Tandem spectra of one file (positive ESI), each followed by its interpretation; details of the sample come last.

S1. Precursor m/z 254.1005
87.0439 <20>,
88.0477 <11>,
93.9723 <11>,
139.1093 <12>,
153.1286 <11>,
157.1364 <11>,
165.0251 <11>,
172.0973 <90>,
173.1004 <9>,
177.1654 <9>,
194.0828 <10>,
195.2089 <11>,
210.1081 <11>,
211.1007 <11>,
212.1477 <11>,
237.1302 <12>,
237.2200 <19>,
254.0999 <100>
Best ion formula, uncertain: C10H17NNaO5+. Retention time: 455 s.

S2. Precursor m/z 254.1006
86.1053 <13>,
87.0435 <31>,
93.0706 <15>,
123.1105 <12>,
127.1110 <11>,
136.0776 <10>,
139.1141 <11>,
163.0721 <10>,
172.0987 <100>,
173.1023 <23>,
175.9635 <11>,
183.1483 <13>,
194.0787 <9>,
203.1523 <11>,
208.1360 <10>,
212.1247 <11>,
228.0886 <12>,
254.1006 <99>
Best ion formula, uncertain: C10H17NNaO5+. Retention time: 466 s.

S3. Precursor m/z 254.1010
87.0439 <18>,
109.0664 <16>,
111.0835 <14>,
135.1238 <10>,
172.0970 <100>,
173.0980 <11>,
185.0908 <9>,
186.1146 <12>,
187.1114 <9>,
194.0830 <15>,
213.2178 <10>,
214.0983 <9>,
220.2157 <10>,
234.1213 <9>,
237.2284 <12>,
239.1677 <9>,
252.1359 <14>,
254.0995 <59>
Ion C10H17NNaO5+, likely [M+Na]+ of C10H17NO5; structure open. Likely class: Carboxylic acids and derivatives. This scan alone may not settle the call. Estimated probability 0.84. Retention time: 469 s.
Peaks: 254.0995: C10H17NNaO5+ (precursor); 194.0830: C10H12NO3+ loss of H5NaO2; 172.0970: C8H14NO3+ loss of C2H3NaO2; 109.0664: C7H9O+ loss of C3H8NNaO4; 87.0439: C4H7O2+ loss of C6H10NNaO3
Ranked candidates for C10H17NO5 [M+Na]+: 2-[acetyl(2-acetyloxyethyl)amino]ethyl acetate, CC(=O)OCCN(CCOC(C)=O)C(C)=O (0.34); (2-acetamido-3-acetyloxybutyl) acetate, CC(=O)NC(COC(C)=O)C(C)OC(C)=O (0.03); other (0.63)

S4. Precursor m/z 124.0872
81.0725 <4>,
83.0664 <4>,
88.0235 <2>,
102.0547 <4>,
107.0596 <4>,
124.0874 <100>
Best ion formula, uncertain: C6H10N3+. Retention time: 470 s.

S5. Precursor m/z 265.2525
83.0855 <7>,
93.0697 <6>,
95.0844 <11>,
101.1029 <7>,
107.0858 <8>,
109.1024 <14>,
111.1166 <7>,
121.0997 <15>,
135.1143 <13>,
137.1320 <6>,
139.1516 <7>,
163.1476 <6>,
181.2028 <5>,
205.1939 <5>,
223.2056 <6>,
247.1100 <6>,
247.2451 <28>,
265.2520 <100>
Ion formula C18H33O+; adduct and structure open. Retention time: 471 s.

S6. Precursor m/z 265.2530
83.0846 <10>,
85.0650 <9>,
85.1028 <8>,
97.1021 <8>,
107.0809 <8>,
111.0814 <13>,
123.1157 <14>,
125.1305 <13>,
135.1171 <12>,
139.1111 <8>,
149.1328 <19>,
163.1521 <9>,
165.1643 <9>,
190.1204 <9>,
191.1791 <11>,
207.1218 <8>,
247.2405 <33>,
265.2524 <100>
Ion formula C18H33O+; adduct and structure open. Retention time: 472 s.

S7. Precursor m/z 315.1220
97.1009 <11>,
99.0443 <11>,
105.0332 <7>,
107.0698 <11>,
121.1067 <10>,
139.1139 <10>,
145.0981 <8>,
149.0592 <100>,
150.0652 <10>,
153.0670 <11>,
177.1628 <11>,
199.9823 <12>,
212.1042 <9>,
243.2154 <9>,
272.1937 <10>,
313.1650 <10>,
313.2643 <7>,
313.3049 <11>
[M+H]+ of C18H18O5, probably Diethylene glycol dibenzoate, O=C(OCCOCCOC(=O)c1ccccc1)c1ccccc1. This scan alone may not settle the call. Estimated probability 0.77. Retention time: 477 s.
Peaks: 149.0592: C9H9O2+ (piece *CCOC(=O)c1ccccc1); 107.0698: C4H11O3+; 105.0332: C7H5O+ benzoyl; 99.0443: C5H7O2+; 97.1009: C7H13+
Ranked candidates for C18H18O5 [M+H]+: Diethylene glycol dibenzoate, O=C(OCCOCCOC(=O)c1ccccc1)c1ccccc1 (0.77); other (0.23)

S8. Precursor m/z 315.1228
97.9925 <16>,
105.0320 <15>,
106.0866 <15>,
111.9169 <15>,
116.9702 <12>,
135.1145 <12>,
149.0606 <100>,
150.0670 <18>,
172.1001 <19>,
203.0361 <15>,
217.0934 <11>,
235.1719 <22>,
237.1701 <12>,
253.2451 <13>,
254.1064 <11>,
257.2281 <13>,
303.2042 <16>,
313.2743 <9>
[M+H]+ of C18H18O5; a weak lead is Diethylene glycol dibenzoate, O=C(OCCOCCOC(=O)c1ccccc1)c1ccccc1 or something close to it. Some main peaks are unassigned, so the spectrum may be mixed. Retention time: 481 s.

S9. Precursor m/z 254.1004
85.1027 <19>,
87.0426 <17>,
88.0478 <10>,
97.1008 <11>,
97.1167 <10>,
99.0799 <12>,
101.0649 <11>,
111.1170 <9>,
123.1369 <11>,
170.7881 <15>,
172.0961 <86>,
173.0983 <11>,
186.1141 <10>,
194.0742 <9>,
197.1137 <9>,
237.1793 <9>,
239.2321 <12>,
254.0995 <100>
Ion C10H17NNaO5+, likely [M+Na]+ of C10H17NO5; structure open. Likely class: Carboxylic acids and derivatives. This scan alone may not settle the call. Estimated probability 0.84. Retention time: 482 s.
Peaks: 254.0995: C10H17NNaO5+ (precursor); 186.1141: C9H16NO3+ loss of CHNaO2; 111.1170: C8H15+ loss of C2H2NNaO5; 99.0799: C6H11O+ loss of C4H6NNaO4; 97.1008: C7H13+ loss of C3H4NNaO5; 85.1027: C6H13+ loss of C4H4NNaO5
Ranked candidates for C10H17NO5 [M+Na]+: 2-[acetyl(2-acetyloxyethyl)amino]ethyl acetate, CC(=O)OCCN(CCOC(C)=O)C(C)=O (0.34); (2-acetamido-3-acetyloxybutyl) acetate, CC(=O)NC(COC(C)=O)C(C)OC(C)=O (0.03); other (0.63)

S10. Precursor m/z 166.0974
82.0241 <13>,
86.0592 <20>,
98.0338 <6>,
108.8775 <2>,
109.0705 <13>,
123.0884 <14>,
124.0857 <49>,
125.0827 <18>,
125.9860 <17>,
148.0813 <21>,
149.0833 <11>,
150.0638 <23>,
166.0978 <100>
Best ion formula, uncertain: C8H12N3O+. This scan alone may not settle the call. Retention time: 483 s.

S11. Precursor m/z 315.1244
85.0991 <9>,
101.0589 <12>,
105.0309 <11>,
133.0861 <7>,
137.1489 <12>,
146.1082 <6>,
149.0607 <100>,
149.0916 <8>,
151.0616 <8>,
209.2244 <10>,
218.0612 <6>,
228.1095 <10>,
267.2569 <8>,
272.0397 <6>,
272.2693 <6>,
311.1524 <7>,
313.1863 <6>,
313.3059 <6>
Best ion formula, uncertain: C18H19O5+. This scan alone may not settle the call. Estimated probability 0.74. Retention time: 483 s.
Peaks: 151.0616: C5H11O5+ loss of C13H8; 149.0607: C9H9O2+ loss of C9H10O3; 101.0589: C5H9O2+
Ranked candidates for C18H18O5 [M+H]+: Diethylene glycol dibenzoate, O=C(OCCOCCOC(=O)c1ccccc1)c1ccccc1 (0.27); other (0.73)

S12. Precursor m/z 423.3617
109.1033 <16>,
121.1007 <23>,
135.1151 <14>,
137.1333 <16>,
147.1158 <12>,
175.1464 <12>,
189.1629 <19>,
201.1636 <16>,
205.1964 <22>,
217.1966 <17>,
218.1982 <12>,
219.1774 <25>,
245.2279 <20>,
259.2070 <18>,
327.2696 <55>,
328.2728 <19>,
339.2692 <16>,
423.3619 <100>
Ion C30H47O+, likely [M+H]+ of C30H46O; structure open. Estimated probability 0.81. Retention time: 513 s.
Peaks: 423.3619: C30H47O+ (precursor); 339.2692: C24H35O+ loss of C6H12; 327.2696: C23H35O+ loss of C7H12; 259.2070: C18H27O+ loss of C12H20; 245.2279: C18H29+ loss of C12H18O; 217.1966: C16H25+; 205.1964: C15H25+; 201.1636: C15H21+; 189.1629: C14H21+; 147.1158: C11H15+; 137.1333: C10H17+; 121.1007: C9H13+

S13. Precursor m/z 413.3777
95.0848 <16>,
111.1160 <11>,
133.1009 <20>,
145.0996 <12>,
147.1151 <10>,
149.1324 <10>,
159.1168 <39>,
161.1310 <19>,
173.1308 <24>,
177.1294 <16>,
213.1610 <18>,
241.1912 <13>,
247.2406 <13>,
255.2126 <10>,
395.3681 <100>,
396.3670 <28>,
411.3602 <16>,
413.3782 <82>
Ion formula C29H49O+; adduct and structure open. This scan alone may not settle the call. Estimated probability 0.97. Retention time: 513 s.
Peaks: 413.3782: C29H49O+ (precursor); 395.3681: C29H47+ loss of H2O; 255.2126: C19H27+ loss of C10H22O; 247.2406: C18H31+ loss of C11H18O; 159.1168: C12H15+; 149.1324: C11H17+; 133.1009: C10H13+; 111.1160: C8H15+; 95.0848: C7H11+

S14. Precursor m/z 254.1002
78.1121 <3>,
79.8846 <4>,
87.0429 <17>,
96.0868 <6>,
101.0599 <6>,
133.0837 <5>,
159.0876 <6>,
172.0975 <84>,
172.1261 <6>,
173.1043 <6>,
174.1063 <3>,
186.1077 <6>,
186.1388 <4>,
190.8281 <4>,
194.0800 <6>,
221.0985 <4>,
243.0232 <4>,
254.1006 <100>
Tentatively 2-[acetyl(2-acetyloxyethyl)amino]ethyl acetate, CC(=O)OCCN(CCOC(C)=O)C(C)=O (C10H17NO5, [M+Na]+). Likely class: Carboxylic acids and derivatives. This scan alone may not settle the call. Estimated probability 0.51. Retention time: 513 s.
Peaks: 254.1006: C10H17NNaO5+ (precursor); 194.0800: C8H13NNaO3+ loss of C2H4O2; 172.0975: C8H14NO3+ loss of C2H3NaO2; 101.0599: C5H9O2+ loss of C5H8NNaO3; 87.0429: C4H7O2+ loss of C6H10NNaO3
Ranked candidates for C10H17NO5 [M+Na]+: 2-[acetyl(2-acetyloxyethyl)amino]ethyl acetate, CC(=O)OCCN(CCOC(C)=O)C(C)=O (0.51); other (0.49)

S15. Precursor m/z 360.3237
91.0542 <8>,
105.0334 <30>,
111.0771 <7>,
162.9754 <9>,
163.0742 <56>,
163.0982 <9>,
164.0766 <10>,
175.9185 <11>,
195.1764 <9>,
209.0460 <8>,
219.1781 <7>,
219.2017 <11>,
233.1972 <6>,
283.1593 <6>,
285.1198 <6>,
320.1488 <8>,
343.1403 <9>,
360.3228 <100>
Best ion formula, uncertain: C22H43NNaO+. This ion alone may not settle the call. Retention time: 513 s.

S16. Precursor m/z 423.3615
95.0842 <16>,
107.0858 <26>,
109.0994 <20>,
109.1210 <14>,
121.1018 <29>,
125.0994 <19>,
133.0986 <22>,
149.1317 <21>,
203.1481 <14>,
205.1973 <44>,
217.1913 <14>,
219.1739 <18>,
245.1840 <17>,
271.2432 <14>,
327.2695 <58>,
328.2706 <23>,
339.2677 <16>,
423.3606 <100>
Best ion formula, uncertain: C30H47O+. Retention time: 515 s.

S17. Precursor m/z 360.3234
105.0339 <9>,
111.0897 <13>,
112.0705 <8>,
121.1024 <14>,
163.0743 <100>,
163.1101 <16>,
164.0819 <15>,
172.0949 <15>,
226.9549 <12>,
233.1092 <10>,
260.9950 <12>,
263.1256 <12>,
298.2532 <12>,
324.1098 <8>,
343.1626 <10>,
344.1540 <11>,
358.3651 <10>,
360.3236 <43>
Best ion formula, uncertain: C22H43NNaO+. This ion alone may not settle the call. Some main peaks are unassigned, so the spectrum may be mixed. Retention time: 515 s.

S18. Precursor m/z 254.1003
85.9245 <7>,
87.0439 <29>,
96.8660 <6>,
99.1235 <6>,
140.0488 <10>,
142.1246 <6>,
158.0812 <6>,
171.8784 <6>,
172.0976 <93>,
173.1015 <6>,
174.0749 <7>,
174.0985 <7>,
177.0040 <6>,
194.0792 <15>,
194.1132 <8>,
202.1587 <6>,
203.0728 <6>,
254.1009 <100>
Tentatively 2-[acetyl(2-acetyloxyethyl)amino]ethyl acetate, CC(=O)OCCN(CCOC(C)=O)C(C)=O (C10H17NO5, [M+Na]+). Likely class: Carboxylic acids and derivatives. This scan alone may not settle the call. Estimated probability 0.54. Retention time: 516 s.
Peaks: 254.1009: C10H17NNaO5+ (precursor); 194.0792: C8H13NNaO3+ loss of C2H4O2; 172.0976: C8H14NO3+ loss of C2H3NaO2; 158.0812: C7H12NO3+ loss of C3H5NaO2; 87.0439: C4H7O2+ loss of C6H10NNaO3
Ranked candidates for C10H17NO5 [M+Na]+: 2-[acetyl(2-acetyloxyethyl)amino]ethyl acetate, CC(=O)OCCN(CCOC(C)=O)C(C)=O (0.54); other (0.46)

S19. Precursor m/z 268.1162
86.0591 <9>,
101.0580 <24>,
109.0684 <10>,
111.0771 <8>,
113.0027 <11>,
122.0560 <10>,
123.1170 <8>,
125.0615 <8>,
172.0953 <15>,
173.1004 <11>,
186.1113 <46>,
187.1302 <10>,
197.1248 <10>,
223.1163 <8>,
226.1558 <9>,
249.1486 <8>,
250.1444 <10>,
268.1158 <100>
Low-mass fragments fit 123.1170 C9H15+, 86.0591 C4H8NO+. Retention time: 516 s.

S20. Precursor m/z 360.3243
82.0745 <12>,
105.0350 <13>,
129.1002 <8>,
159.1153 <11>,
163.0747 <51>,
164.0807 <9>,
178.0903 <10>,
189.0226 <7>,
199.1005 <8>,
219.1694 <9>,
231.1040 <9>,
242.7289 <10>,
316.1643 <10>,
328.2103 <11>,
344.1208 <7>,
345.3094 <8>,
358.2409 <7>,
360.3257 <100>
Best ion formula, uncertain: C22H43NNaO+. This ion alone may not settle the call. Retention time: 517 s.

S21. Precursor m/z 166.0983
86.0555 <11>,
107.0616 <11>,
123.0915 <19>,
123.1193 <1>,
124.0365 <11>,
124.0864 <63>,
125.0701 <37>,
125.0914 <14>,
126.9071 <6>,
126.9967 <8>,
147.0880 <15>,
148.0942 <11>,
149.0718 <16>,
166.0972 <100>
Best ion formula, uncertain: C8H12N3O+. Estimated probability 0.69. Retention time: 519 s.
Peaks: 166.0972: C8H12N3O+ (precursor); 149.0718: C8H9N2O+ loss of NH3; 125.0701: C6H9N2O+ loss of C2H3N; 124.0864: C6H10N3+ loss of C2H2O; 123.0915: C7H11N2+ loss of HNCO; 107.0616: C6H7N2+ loss of C2H5NO

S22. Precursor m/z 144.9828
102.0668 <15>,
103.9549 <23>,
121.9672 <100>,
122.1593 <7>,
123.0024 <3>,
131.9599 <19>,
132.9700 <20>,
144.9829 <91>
Likely iron adduct ion: FeC3H7NO2+. This scan alone may not settle the call. Estimated probability 0.92. Retention time: 519 s.

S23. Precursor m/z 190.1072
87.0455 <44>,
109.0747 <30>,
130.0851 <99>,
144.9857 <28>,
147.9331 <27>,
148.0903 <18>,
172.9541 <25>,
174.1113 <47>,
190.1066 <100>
Best ion formula, uncertain: C8H16NO4+. Retention time: 519 s.

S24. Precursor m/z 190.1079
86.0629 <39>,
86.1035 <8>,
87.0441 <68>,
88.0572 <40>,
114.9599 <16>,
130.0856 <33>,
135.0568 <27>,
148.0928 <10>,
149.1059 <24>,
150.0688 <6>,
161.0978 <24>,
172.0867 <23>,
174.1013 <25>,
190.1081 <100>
Best ion formula, uncertain: C8H16NO4+. Retention time: 528 s.

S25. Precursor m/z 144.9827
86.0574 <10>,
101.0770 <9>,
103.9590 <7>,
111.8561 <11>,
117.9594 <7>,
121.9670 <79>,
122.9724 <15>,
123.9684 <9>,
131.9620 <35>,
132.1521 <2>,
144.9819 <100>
Likely iron adduct ion: FeC3H7NO2+. This scan alone may not settle the call. Estimated probability 0.93. Retention time: 528 s.

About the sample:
Organism: Homo sapiens
Acquired on: maXis (Bruker Daltonics maXis series)
Preparation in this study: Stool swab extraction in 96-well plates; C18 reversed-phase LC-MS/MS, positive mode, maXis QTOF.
Material: human stool
Dataset: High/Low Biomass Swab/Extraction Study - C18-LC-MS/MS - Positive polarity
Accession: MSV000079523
